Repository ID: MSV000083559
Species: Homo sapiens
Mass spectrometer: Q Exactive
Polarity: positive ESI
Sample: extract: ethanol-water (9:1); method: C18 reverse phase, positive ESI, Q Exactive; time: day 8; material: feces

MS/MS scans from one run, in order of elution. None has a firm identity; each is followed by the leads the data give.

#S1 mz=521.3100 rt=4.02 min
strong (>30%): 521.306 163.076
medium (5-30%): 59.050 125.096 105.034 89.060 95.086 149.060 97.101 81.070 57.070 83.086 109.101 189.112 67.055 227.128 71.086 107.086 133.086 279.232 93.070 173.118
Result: Fragments with one fitting formula: 109.101 C8H13+, 107.086 C8H11+, 97.101 C7H13+, 95.086 C7H11+, 93.070 C7H9+, 89.060 C4H9O2+, 83.086 C6H11+, 81.070 C6H9+, 71.086 C5H11+, 67.055 C5H7+, 59.050 C3H7O+, 57.070 C4H9+. Commonly read as 89.060 (polyethylene glycol unit), though other structures fit. Ranked ion formulas (unconfirmed): C29H45O8+ (score 0.46, explains 100%). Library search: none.

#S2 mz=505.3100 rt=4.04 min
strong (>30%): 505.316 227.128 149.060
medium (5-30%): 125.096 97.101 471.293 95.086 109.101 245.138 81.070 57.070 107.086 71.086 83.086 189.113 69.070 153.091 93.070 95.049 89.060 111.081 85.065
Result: Fragments with one fitting formula: 109.101 C8H13+, 107.086 C8H11+, 97.101 C7H13+, 95.086 C7H11+, 93.070 C7H9+, 89.060 C4H9O2+, 85.065 C5H9O+, 83.086 C6H11+, 81.070 C6H9+, 71.086 C5H11+, 69.070 C5H9+, 57.070 C4H9+. Commonly read as 89.060 (polyethylene glycol unit), though other structures fit. Formula: undetermined. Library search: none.

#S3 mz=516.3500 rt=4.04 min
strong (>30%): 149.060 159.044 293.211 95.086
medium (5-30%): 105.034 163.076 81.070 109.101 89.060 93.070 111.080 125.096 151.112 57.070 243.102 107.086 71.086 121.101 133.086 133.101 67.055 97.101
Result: Fragments with one fitting formula: 133.101 C10H13+, 121.101 C9H13+, 109.101 C8H13+, 107.086 C8H11+, 97.101 C7H13+, 95.086 C7H11+, 93.070 C7H9+, 89.060 C4H9O2+, 81.070 C6H9+, 71.086 C5H11+, 67.055 C5H7+, 57.070 C4H9+. Commonly read as 89.060 (polyethylene glycol unit), though other structures fit. Formula: undetermined. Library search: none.
